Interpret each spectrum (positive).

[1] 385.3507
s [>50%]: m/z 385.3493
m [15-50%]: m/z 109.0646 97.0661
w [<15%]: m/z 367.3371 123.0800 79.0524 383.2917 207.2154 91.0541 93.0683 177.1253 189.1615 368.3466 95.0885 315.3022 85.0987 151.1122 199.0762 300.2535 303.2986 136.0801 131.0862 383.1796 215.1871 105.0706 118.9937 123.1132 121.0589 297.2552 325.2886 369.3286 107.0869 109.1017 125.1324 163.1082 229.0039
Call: Mass differences fit H2O to 367.3371. Fragments with one fitting formula: 123.0800 C8H11O+, 109.0646 C7H9O+, 91.0541 C7H7+. Retention time: 9.0 min.

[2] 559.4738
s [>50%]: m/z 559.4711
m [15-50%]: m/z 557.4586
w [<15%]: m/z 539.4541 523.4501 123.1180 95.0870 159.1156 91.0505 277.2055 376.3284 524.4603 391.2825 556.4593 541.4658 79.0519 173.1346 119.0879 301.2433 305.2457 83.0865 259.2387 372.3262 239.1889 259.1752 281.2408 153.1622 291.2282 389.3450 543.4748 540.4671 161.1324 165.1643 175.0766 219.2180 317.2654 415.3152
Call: Ion formula probably C36H63O4+. This scan alone may not settle the call. Retention time: 8.6 min.

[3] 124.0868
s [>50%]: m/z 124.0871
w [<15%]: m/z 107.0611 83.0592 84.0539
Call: The ion is C6H10N3+. This scan alone may not settle the call. Retention time: 8.7 min.

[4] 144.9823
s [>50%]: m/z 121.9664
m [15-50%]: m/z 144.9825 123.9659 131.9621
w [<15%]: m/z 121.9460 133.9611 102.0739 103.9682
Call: Reads as inorganic or metal-containing ion. Retention time: 9.1 min.

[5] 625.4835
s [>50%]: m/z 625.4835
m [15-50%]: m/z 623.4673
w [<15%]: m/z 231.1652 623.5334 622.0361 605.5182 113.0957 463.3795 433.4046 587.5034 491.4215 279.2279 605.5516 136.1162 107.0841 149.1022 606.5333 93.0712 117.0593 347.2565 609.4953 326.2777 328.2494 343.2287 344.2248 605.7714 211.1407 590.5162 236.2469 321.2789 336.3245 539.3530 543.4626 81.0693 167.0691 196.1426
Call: Fragments with one fitting formula: 113.0957 C7H13O+, 107.0841 C8H11+, 81.0693 C6H9+. Retention time: 8.8 min.

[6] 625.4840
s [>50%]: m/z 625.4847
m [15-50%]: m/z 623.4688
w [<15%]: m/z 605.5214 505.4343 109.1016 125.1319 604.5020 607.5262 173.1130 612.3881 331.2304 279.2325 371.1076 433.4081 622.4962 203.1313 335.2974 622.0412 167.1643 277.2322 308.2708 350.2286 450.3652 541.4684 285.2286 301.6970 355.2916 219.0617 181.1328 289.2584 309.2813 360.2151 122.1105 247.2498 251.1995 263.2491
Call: Fragments with one fitting formula: 125.1319 C9H17+, 109.1016 C8H13+. Retention time: 8.7 min.

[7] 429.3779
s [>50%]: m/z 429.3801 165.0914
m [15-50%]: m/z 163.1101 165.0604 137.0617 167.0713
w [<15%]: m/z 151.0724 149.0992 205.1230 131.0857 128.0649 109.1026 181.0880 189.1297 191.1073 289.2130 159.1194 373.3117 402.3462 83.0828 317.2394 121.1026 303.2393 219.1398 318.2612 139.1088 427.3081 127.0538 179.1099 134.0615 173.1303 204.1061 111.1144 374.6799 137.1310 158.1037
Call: Mass differences fit C4H8 to 373.3117. Fragments with one fitting formula: 137.1310 C10H17+, 131.0857 C10H11+, 127.0538 C10H7+. Retention time: 8.9 min.

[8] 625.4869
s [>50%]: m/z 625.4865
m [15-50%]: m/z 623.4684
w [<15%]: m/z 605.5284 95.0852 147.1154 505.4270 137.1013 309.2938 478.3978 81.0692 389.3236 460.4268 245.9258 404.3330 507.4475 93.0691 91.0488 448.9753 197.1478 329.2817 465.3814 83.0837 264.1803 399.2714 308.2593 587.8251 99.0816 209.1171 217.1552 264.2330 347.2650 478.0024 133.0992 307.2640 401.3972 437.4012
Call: Fragments with one fitting formula: 147.1154 C11H15+, 95.0852 C7H11+, 93.0691 C7H9+, 81.0692 C6H9+. Retention time: 8.8 min.

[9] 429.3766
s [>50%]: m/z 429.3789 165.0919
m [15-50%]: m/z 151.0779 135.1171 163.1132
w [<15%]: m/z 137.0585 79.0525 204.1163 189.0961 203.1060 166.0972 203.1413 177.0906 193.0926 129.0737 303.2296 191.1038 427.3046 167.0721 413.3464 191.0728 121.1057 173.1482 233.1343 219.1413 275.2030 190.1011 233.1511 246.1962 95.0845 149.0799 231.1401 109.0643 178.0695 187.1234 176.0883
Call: Fragments with one fitting formula: 135.1171 C10H15+, 95.0845 C7H11+. Retention time: 8.9 min.

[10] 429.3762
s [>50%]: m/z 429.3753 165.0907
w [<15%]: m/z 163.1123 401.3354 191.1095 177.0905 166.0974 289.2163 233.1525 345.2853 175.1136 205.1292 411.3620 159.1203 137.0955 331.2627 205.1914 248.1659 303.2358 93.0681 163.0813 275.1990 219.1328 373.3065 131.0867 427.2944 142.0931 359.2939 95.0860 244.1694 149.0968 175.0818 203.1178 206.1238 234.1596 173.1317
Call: Tentative formulas, best first: C26H53O2S+ (score 0.10, explains 61%). Retention time: 8.7 min.

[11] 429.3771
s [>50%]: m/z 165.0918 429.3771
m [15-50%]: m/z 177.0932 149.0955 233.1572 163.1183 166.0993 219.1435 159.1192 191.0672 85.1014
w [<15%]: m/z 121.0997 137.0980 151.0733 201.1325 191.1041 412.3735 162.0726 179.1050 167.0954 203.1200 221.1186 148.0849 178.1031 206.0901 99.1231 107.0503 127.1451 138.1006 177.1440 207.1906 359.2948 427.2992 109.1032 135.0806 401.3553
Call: Fragments with one fitting formula: 135.0806 C9H11O+, 121.0997 C9H13+, 85.1014 C6H13+. Retention time: 8.9 min.

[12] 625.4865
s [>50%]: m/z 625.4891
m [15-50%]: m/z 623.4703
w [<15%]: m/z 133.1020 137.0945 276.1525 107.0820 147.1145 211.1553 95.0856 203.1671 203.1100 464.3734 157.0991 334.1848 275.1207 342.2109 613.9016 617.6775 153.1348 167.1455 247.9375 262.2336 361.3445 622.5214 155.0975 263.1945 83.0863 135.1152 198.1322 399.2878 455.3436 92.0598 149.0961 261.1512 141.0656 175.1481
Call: Fragments with one fitting formula: 149.0961 C10H13O+, 95.0856 C7H11+. Retention time: 8.7 min.

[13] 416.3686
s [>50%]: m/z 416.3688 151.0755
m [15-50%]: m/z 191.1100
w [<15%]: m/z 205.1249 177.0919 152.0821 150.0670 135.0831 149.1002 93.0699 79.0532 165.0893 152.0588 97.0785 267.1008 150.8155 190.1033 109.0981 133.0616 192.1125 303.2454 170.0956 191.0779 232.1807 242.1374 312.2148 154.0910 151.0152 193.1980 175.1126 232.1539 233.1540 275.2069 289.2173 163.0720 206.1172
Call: Fragments with one fitting formula: 151.0755 C9H11O2+, 93.0699 C7H9+, 79.0532 C6H7+. Retention time: 9.1 min.

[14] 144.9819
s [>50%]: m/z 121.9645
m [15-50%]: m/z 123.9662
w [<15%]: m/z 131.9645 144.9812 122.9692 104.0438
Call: Reads as inorganic or metal-containing ion. Retention time: 9.1 min.

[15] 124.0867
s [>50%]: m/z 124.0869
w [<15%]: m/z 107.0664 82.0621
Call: Ion formula probably C6H10N3+. This scan alone may not settle the call. Retention time: 9.1 min.

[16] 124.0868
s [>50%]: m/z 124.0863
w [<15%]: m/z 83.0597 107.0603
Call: The ion is C6H10N3+. This scan alone may not settle the call. Retention time: 9.1 min.
Peak assignments: 83.0597 C4H7N2+ loss of C2H3N | 107.0603 C6H7N2+ loss of NH3 | 124.0863 C6H10N3+ precursor

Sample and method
Sample origin: Homo sapiens
Mass spectrometer: maXis
Method: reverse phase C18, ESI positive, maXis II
Material: feces
Extract: methanol-water (1:1)
Clinical group: healthy
Study: twin study
Accession: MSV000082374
